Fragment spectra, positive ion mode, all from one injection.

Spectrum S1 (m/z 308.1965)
[86.093,6],[95.063,8],[137.108,100] C8H13N2+ (loss of C8H13NO3),[138.109,15],[163.039,4] C9H7O3+ (loss of C7H19N3),[163.120,9],[203.153,6],[208.071,4] C9H10N3O3+ (loss of C7H16),[221.164,22] C13H21N2O+ (loss of C3H5NO2),[222.169,8],
[261.163,7],[262.183,4],[264.209,10],[266.187,21]
Interpretation: C16H26N3O3+; most likely C16H25N3O3 as [M+H]+. No structure assigned. A better scan would help confirm this. Retention time: 2.5 min.

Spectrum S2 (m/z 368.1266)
[87.026,17] C4H7S+,[106.066,100],[114.036,39] C5H8NS+,[118.064,22],[128.052,50] C6H10NS+,[132.080,36] C9H10N+,[144.081,18] C10H10N+,[147.091,36] C9H11N2+,[160.043,91] C6H10NO2S+,[162.077,22],
[164.072,24],[174.061,28],[189.071,44],[216.085,30]
Interpretation: Best ion formula, uncertain: C16H22N3O5S+. Another ion of the same compound would help confirm this. Retention time: 2.5 min.

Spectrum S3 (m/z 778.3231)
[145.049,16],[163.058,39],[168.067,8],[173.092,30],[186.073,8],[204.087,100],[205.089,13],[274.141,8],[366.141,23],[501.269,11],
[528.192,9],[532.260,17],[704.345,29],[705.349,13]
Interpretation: Small ions: 173.092 C7H13N2O3+. Retention time: 2.5 min.

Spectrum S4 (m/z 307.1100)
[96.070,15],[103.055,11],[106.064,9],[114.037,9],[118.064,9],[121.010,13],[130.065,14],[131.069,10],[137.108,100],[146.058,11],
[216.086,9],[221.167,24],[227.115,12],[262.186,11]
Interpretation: Small ions: 130.065 C9H8N+. Retention time: 2.6 min.

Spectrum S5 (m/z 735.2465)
[106.066,6],[151.088,6],[160.042,6] C6H10NO2S+,[174.059,11],[175.087,13] C10H11N2O+,[191.084,10],[209.092,7] C10H13N2O3+,[279.118,9],[307.111,36],[324.137,100],
[325.139,15],[326.137,5],[368.127,18],[369.133,5]
Interpretation: Best ion formula, uncertain: C32H43N6O10S2+. Likely class: Carboxylic acids and derivatives. Retention time: 2.6 min.
Candidates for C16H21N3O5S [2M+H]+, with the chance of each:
- CC1(C)SC(C(NC(=O)C(N)c2ccccc2)C(=O)O)NC1C(=O)O 30%
- other 70%

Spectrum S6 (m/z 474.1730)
[132.044,12] C8H6NO+,[134.061,4],[194.068,4] C7H8N5O2+ from *C1CNc2[nH]c(N)nc(=O)c2N1C=O,[242.090,3],[259.119,21] C13H15N4O2+,[260.118,4] C17H14N3+,[284.113,19],[285.111,3],[302.124,28],[303.130,5] C11H19N4O6+ (loss of C9H5N3O),
[327.120,45] C15H15N6O3+ from *C(=O)c1ccc(NCC2CNc3[nH]c(N)nc(=O)c3N2C=O)cc1,[328.122,8],[345.131,100] C15H17N6O4+ (loss of C5H7NO3),[346.135,19]
Interpretation: [M+H]+ of C20H23N7O7, probably Folinic acid, Nc1nc(=O)c2c([nH]1)NCC(CNc1ccc(C(=O)NC(CCC(=O)O)C(=O)O)cc1)N2C=O. Likely class: Carboxylic acids and derivatives. Retention time: 2.6 min.
Candidates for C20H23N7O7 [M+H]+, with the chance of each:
- Folinic acid, Nc1nc(=O)c2c([nH]1)NCC(CNc1ccc(C(=O)NC(CCC(=O)O)C(=O)O)cc1)N2C=O 75%
- CN1C(=O)c2nc(N)nc(=O)n2CC1CNc1ccc(C(=O)NC(CCC(=O)O)C(=O)O)cc1 5%
- 10-Formyltetrahydrofolate, Nc1nc2c(c(=O)[nH]1)NC(CN(C=O)c1ccc(C(=O)NC(CCC(=O)O)C(=O)O)cc1)CN2 3%
- other 17%

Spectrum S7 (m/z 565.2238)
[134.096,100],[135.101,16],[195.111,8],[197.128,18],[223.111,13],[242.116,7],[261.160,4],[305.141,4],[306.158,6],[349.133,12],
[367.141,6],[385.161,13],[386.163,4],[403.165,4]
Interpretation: Precursor loses C6H12O6 to 385.161. Small ions: 134.096 C9H12N+. Retention time: 2.7 min.

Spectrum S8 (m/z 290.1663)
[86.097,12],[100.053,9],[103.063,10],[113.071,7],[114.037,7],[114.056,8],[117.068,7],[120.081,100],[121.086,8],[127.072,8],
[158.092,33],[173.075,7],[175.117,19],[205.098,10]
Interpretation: Small ions: 120.081 C8H10N+, 113.071 C5H9N2O+. Retention time: 2.8 min.

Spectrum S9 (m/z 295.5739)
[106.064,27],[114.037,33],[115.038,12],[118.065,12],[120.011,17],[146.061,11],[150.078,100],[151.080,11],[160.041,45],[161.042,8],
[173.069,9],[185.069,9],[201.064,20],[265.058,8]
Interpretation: No confident match or formula. Retention time: 2.9 min.

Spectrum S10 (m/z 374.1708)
[74.019,6],[130.068,6],[130.089,11],[131.059,12],[132.044,100] C8H6NO+,[132.078,7],[133.045,6],[188.080,7],[191.120,8],[195.011,27],
[210.060,7],[223.124,6] C15H15N2+ (loss of C4H9NO5),[241.132,8] C15H17N2O+ (loss of C4H7NO4),[286.088,6]
Interpretation: Best ion formula, uncertain: C19H24N3O5+. Retention time: 2.9 min.

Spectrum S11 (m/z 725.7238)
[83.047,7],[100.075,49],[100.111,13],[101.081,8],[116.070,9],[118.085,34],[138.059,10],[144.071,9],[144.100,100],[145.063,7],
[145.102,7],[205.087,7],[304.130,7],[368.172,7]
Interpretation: Small ions: 118.085 C5H12NO2+, 116.070 C5H10NO2+. Retention time: 2.9 min.

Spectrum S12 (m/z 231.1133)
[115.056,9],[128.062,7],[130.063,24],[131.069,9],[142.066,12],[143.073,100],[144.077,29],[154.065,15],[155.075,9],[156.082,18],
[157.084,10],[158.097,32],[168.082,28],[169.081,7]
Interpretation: [M+H]+ of C13H14N2O2, probably Tetrahydroharman-3-carboxylic acid, CC1NC(C(=O)O)Cc2c1[nH]c1ccccc21. Retention time: 3.0 min.

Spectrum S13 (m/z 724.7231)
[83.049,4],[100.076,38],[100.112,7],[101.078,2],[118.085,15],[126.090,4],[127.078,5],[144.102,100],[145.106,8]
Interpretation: Small ions: 144.102 C7H14NO2+, 118.085 C5H12NO2+, 100.112 C6H14N+. Retention time: 3.0 min.

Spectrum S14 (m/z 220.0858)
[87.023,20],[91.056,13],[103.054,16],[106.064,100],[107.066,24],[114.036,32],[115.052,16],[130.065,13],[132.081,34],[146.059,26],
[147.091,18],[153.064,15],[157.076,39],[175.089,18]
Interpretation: Small ions: 157.076 C10H9N2+, 130.065 C9H8N+, 103.054 C8H7+. Retention time: 3.1 min.

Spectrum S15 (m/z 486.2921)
[86.096,8] C5H12N+,[116.075,5],[157.098,45],[157.132,25],[164.045,6] C7H6N3O2+,[167.081,11] C8H11N2O2+,[169.131,10],[184.071,7] C7H10N3O3+,[185.091,25] C8H13N2O3+,[185.128,24] C9H17N2O2+,
[215.139,100] C10H19N2O3+,[216.142,18],[239.112,6] C9H19O7+,[302.168,13] C8H24N5O7+ (loss of C14H16)
Interpretation: C22H40N5O7+; most likely C22H39N5O7 as [M+H]+. No structure assigned. Likely class: Polypeptides. A better scan would help confirm this. Retention time: 3.1 min.

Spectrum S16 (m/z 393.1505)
[110.071,10] C5H8N3+,[146.061,6] C9H8NO+,[197.129,7] C10H17N2O2+ (loss of C6H4N4O4),[201.060,7],[216.086,100] C9H14NO5+ (loss of C7H7N5O),[217.089,10],[218.104,7] C10H12N5O+ (loss of C6H9NO5),[225.065,8] C13H9N2O2+ (loss of C3H12N4O4),[226.070,8] C10H12NO5+ (loss of C6H9N5O),[230.101,10],
[240.087,53],[268.082,11],[272.123,7] C11H18N3O5+ (loss of C5H3N3O),[300.111,39]
Interpretation: Best ion formula, uncertain: C16H21N6O6+. A better scan would help confirm this. Retention time: 3.1 min.
Candidates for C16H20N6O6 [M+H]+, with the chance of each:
- COC(=O)NC(C(=O)OC)C(O)Cc1c(C)nc2n(C)c3nc[nH]c3c(=O)n12 25%
- other 75%

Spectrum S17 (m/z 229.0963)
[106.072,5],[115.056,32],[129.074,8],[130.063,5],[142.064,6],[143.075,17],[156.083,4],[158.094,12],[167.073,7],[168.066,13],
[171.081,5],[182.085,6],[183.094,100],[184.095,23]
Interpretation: Composition C13H13N2O2+; not identified further. A better scan would help confirm this. Retention time: 3.1 min.

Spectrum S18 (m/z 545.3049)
[98.061,6],[116.071,11] C5H10NO2+,[123.056,28],[126.054,12] C6H8NO2+,[130.052,5],[167.113,5] C4H15N4O3+,[184.074,7],[195.111,25] C8H13N5O+•,[208.053,5],[213.122,100] C10H17N2O3+,
[214.126,16],[236.139,14] C12H18N3O2+,[310.174,61],[311.179,12]
Interpretation: C27H41N6O6+; most likely C27H40N6O6 as [M+H]+. No structure assigned. Retention time: 3.2 min.

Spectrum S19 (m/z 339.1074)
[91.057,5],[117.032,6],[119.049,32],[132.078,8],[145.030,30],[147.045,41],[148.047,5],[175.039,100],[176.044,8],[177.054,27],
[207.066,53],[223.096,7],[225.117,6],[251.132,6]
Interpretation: Precursor loses C5H8O4 to 207.066, C6H10O5 to 177.054. Retention time: 3.3 min.

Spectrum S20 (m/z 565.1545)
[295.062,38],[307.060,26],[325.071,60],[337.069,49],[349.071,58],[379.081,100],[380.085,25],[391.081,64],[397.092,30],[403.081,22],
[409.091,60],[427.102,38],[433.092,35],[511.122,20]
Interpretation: Composition C26H29O14+; not identified further. Retention time: 3.3 min.

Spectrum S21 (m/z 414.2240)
[80.053,10],[104.108,24],[120.079,15],[125.000,23] C2H6O4P+,[155.115,9],[162.055,10] C9H8NO2+,[167.071,9],[175.126,7],[184.074,100] C5H15NO4P+,[202.120,10],
[204.097,9],[204.136,8],[216.040,8],[231.161,8]
Interpretation: Tentatively the lipid LPC 9:0;O (C17H36NO8P, [M+H]+). Retention time: 3.4 min.

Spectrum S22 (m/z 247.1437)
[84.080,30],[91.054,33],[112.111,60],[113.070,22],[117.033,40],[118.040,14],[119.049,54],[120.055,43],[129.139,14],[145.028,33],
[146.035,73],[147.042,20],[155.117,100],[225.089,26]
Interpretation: Small ions: 129.139 C7H17N2+, 113.070 C5H9N2O+, 112.111 C7H14N+, 91.054 C7H7+, 84.080 C5H10N+. Retention time: 3.4 min.

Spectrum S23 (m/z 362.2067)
[100.077,23],[103.053,8],[116.070,24] C5H10NO2+,[120.081,100] C8H10N+,[121.083,13],[131.048,7] C9H7O+,[141.011,7],[187.089,8],[191.057,9],[201.140,39],
[202.122,22] C13H16NO+ (loss of C6H12N2O3),[219.149,7] C13H19N2O+ (loss of C6H9NO3),[247.144,31] C14H19N2O2+ (loss of C5H9NO2),[248.147,8]
Interpretation: C19H28N3O4+; most likely C19H27N3O4 as [M+H]+. No structure assigned. Retention time: 3.4 min.
Candidates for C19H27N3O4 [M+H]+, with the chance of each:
- Phe-Val-Pro, CC(C)C(NC(=O)C(N)Cc1ccccc1)C(=O)N1CCCC1C(=O)O 23%
- Val-Phe-Pro, CC(C)C(N)C(=O)NC(Cc1ccccc1)C(=O)N1CCCC1C(=O)O 13%
- CCCC(N)C(=O)NC(Cc1ccccc1)C(=O)N1CCCC1C(=O)O (in silico) 3%
- other 61%

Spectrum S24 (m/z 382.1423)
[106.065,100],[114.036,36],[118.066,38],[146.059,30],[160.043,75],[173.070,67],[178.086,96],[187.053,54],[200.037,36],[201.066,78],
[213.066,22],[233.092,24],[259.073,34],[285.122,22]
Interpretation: Small ions: 118.066 C8H8N+, 106.065 C7H8N+. Retention time: 3.5 min.

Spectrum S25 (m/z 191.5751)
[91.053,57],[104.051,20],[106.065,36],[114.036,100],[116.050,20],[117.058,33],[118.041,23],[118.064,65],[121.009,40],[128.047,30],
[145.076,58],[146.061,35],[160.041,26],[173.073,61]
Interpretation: No confident match or formula. Retention time: 3.5 min.

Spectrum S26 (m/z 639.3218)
[116.070,46] C5H10NO2+,[120.082,28],[263.140,96] C17H17N3+•,[264.138,20] C18H18NO+,[265.155,63] C14H21N2O3+,[266.158,16],[279.133,30] C14H19N2O4+,[293.149,52] C15H21N2O4+,[295.164,100] C15H23N2O4+,[296.166,24],
[313.174,39],[323.159,55] C16H23N2O5+,[331.187,19] C15H27N2O6+,[440.220,23] C26H32O6+•
Interpretation: C30H47N4O11+; most likely C30H46N4O11 as [M+H]+. No structure assigned. Retention time: 3.5 min.
Candidates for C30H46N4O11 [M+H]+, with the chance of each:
- CC(C)CC(NC(=O)C(NCC(=O)C(O)C(O)C(O)CO)C(C)O)C(=O)NC(Cc1ccccc1)C(=O)N1CCCC1C(=O)O (in silico) 11%
- CCC(C)C(NC(=O)C(NCC(=O)C(O)C(O)C(O)CO)C(C)O)C(=O)NC(Cc1ccccc1)C(=O)N1CCCC1C(=O)O (in silico) 6%
- other 83%

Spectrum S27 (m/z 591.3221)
[116.071,27] C5H10NO2+,[204.090,18] C11H12N2O2+•,[222.093,22],[229.155,29] C11H21N2O3+,[251.139,24] C13H19N2O3+,[279.134,51] C14H19N2O4+,[281.148,41],[299.160,100] C14H23N2O5+,[309.144,42] C15H21N2O5+,[317.168,55] C9H25N4O8+,
[327.155,64] C15H23N2O6+,[328.157,20],[335.185,24] C19H27O5+,[345.167,33]
Interpretation: C26H47N4O11+; most likely C26H46N4O11 as [M+H]+. No structure assigned. Retention time: 3.5 min.

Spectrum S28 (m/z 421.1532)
[106.065,100] C7H8N+,[114.002,8],[114.034,5],[118.064,7],[160.042,12] C6H10NO2S+,[164.050,3],[165.060,4],[174.054,10] C10H8NO2+,[177.054,3],[177.101,15] C10H13N2O+,
[178.105,3],[189.067,6],[192.049,16],[350.129,5]
Interpretation: Tentatively CC(N)C(=O)NC(C(=O)NC1C(=O)N2C1SC(C)(C)C2C(=O)O)c1ccccc1 or a related isomer (C19H24N4O5S, [M+H]+). Likely class: Peptidomimetics. Retention time: 3.5 min.
Candidates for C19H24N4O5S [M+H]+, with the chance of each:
- CC(N)C(=O)NC(C(=O)NC1C(=O)N2C1SC(C)(C)C2C(=O)O)c1ccccc1 58%
- other 42%

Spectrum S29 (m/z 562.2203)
[86.095,3],[116.070,4] C5H10NO2+,[121.028,13] C7H5O2+,[145.029,6],[160.043,4],[162.053,8],[177.054,100] C10H9O3+,[178.057,12],[192.084,3],[213.123,3],
[265.153,22] C14H21N2O3+,[266.157,4],[291.129,4],[441.208,4]
Interpretation: C27H36N3O8S+; most likely C27H35N3O8S as [M+H]+. No structure assigned. Likely class: Cinnamic acids and derivatives. Retention time: 3.6 min.
Candidates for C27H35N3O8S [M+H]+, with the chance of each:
- COc1cc(C=CC(=O)NCCCCNC(=O)CC(SCC(N)C(=O)O)c2ccc(O)c(OC)c2)ccc1O (in silico) 17%
- other 83%

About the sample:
Organism or sample type: Mus musculus
Acquired on: maXis
Study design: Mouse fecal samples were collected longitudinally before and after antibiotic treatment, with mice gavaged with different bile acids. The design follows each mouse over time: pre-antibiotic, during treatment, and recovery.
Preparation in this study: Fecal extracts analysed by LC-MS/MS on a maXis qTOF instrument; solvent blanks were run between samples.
Method: maXis qTOF, LC-MS/MS
Treatment: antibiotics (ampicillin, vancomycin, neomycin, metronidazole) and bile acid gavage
Time: week 1
Material: feces
Dataset: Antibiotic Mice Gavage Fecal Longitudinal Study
